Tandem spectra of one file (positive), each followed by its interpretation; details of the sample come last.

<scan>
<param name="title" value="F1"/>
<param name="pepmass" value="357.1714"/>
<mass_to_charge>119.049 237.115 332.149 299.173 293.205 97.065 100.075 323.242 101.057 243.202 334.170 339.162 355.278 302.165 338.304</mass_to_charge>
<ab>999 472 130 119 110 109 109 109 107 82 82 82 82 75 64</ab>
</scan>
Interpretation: Best ion formula, uncertain: C21H25O5+. A better scan would help confirm this. Much of the strong signal is not assigned to this ion. Retention time: 330 s.

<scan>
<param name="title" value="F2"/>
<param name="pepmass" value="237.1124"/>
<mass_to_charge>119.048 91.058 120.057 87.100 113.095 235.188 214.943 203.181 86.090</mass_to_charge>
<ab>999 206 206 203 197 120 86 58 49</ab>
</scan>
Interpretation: Ion C13H17O4+, likely [M+H]+ of C13H16O4; structure open. A better scan would help confirm this. Retention time: 330 s.
Peak assignments: 113.095 C7H13O+ (C6H4O3 lost); 119.048 C8H7O+ (C5H10O3 lost); 120.057 C8H8O+•

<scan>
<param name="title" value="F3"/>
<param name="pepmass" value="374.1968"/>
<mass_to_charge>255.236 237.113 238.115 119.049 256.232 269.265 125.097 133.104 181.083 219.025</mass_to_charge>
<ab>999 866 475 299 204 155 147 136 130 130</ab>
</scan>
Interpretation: Best ion formula, uncertain: C21H28NO5+. Another ion of the same compound would help confirm this. Retention time: 331 s.

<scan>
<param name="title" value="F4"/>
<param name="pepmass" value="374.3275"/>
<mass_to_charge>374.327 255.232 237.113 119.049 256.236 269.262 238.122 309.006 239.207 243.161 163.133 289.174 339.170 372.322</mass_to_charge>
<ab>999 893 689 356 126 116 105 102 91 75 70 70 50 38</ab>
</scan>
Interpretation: [M]+ of C21H44NO4; a weak lead is bis(2-hydroxyethyl)-methyl-(2-tetradecanoyloxyethyl)azanium, CCCCCCCCCCCCCC(=O)OCC[N+](C)(CCO)CCO or something close to it. Retention time: 331 s.
Ranked candidates for C21H44NO4 [M]+: 0.53 bis(2-hydroxyethyl)-methyl-(2-tetradecanoyloxyethyl)azanium, CCCCCCCCCCCCCC(=O)OCC[N+](C)(CCO)CCO; 0.47 none of these
Peak assignments: 119.049 C8H7O+; 163.133 C8H19O3+; 255.232 C16H31O2+ (C5H13NO2 lost); 374.327 precursor

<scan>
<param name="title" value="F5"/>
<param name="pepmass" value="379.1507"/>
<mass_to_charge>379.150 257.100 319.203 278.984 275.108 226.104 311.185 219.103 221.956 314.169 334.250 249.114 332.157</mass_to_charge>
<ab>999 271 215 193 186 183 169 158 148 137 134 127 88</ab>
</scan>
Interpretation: Best ion formula, uncertain: C21H24NaO5+. Another ion of the same compound would help confirm this. Retention time: 331 s.

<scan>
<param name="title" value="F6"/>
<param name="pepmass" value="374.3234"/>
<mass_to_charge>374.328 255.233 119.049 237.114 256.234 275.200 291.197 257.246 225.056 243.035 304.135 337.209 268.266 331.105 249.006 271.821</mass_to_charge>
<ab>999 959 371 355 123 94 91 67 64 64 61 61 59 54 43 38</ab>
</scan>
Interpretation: Best ion formula, uncertain: C21H44NO4+. A better scan would help confirm this. Retention time: 332 s.
Peak assignments: 119.049 C8H7O+; 255.233 C16H31O2+ (C5H13NO2 lost); 257.246 C16H33O2+ (C5H11NO2 lost); 374.328 precursor

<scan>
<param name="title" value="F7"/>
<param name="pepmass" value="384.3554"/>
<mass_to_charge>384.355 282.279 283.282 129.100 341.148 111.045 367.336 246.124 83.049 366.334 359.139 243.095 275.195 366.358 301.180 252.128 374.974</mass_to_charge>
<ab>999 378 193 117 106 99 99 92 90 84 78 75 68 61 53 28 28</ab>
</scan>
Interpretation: Best ion formula, uncertain: C22H46N3O2+. A better scan would help confirm this. Retention time: 339 s.

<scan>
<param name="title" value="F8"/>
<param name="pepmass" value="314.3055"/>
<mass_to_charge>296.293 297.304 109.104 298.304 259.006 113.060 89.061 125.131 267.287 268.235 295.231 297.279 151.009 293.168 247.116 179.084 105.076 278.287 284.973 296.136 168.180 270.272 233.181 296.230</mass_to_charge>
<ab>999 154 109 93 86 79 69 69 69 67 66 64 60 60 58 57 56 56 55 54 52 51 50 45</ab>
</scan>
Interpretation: Ion C19H40NO2+, likely [M+H]+ of C19H39NO2; structure open. Retention time: 344 s.
Peak assignments: 113.060 C6H9O2+; 296.293 C19H38NO+ (H2O lost); 297.279 C19H37O2+ (NH3 lost)

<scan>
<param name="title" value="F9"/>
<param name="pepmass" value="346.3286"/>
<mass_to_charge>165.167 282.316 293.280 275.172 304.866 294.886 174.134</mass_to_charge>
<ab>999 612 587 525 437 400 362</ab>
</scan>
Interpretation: Best ion formula, uncertain: C20H44NO3+. A better scan would help confirm this. Retention time: 348 s.

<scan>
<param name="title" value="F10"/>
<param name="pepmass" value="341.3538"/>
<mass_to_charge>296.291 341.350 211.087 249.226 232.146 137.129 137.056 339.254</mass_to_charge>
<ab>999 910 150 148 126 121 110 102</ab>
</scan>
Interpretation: Ion formula C21H45N2O+; adduct and structure open. A better scan would help confirm this. Much of the strong signal is not assigned to this ion. Retention time: 349 s.

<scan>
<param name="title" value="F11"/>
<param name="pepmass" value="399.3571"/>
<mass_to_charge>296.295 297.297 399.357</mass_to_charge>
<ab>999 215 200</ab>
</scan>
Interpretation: Likely pendecamaine, CCCCCCCCCCCCCCCC(=O)NCCC[N+](C)(C)CC(=O)[O-] or a close isomer (C23H46N2O3, [M+H]+). Likely class: Carboxylic acids and derivatives. Retention time: 350 s.
Ranked candidates for C23H46N2O3 [M+H]+: 0.80 pendecamaine, CCCCCCCCCCCCCCCC(=O)NCCC[N+](C)(C)CC(=O)[O-]; 0.20 none of these
Peak assignments: 296.295 C19H38NO+ (C4H9NO2 lost); 399.357 precursor

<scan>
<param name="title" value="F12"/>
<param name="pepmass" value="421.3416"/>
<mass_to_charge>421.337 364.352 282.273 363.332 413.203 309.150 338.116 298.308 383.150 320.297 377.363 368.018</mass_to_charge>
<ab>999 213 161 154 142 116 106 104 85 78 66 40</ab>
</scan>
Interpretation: Best ion formula, uncertain: C23H46N2NaO3+. A better scan would help confirm this. Retention time: 351 s.

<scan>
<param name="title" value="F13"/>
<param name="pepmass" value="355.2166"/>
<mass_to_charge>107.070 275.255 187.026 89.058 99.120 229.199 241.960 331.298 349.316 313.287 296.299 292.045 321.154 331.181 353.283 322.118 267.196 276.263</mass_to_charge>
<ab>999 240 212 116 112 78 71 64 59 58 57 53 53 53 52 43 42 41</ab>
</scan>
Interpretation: Best ion formula, uncertain: C16H35O6S+. Another ion of the same compound would help confirm this. Retention time: 354 s.
Peak assignments: 107.070 C4H11O3+; 187.026 C4H11O6S+ (C12H24 lost); 229.199 C14H29S+ (C2H6O6 lost); 267.196 C16H27O3+ (H8O3S lost)

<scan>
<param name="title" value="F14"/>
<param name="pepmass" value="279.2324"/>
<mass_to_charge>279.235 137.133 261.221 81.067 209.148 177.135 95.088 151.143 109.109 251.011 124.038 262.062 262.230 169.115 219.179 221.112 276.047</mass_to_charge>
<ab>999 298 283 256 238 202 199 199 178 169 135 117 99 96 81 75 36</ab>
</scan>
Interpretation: Precursor loses H2O to 261.221. Fragments with one fitting formula: 137.133 C10H17+. Retention time: 356 s.

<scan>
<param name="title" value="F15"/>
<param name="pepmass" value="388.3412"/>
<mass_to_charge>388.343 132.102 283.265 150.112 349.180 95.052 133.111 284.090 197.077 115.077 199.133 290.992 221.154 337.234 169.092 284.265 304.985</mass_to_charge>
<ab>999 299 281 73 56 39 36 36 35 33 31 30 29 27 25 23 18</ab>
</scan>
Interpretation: Best ion formula, uncertain: C22H46NO4+. A better scan would help confirm this. Retention time: 357 s.
Peak assignments: 132.102 C6H14NO2+; 150.112 C6H16NO3+; 199.133 C11H19O3+ (C11H27NO lost); 283.265 C18H35O2+ (C4H11NO2 lost); 388.343 precursor

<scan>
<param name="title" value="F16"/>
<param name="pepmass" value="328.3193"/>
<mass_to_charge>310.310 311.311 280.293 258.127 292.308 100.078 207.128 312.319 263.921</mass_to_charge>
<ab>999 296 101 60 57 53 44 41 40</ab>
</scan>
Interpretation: Best ion formula, uncertain: C20H42NO2+. Retention time: 359 s.
Ranked candidates for C20H41NO2 [M+H]+: 0.16 N,N-Dimethylsphingosine, CCCCCCCCCCCCCC=CC(O)C(CO)N(C)C; 0.04 12-hydroxy-N,N-dimethyloctadecanamide, CCCCCCC(O)CCCCCCCCCCC(=O)N(C)C; 0.03 NAE 18:0, CCCCCCCCCCCCCCCCCC(=O)NCCO; 0.77 none of these
Peak assignments: 310.310 C20H40NO+ (H2O lost)

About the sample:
Source: Homo sapiens
MS platform: maXis
Preparation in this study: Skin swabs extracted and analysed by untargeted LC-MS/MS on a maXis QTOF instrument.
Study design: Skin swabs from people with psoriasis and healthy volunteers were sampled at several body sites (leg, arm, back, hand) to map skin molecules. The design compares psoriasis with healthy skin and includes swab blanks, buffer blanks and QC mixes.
Clinical group: psoriasis
Material: skin swab
Dataset: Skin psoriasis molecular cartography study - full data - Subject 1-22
Keywords: Skin, Psoriasis
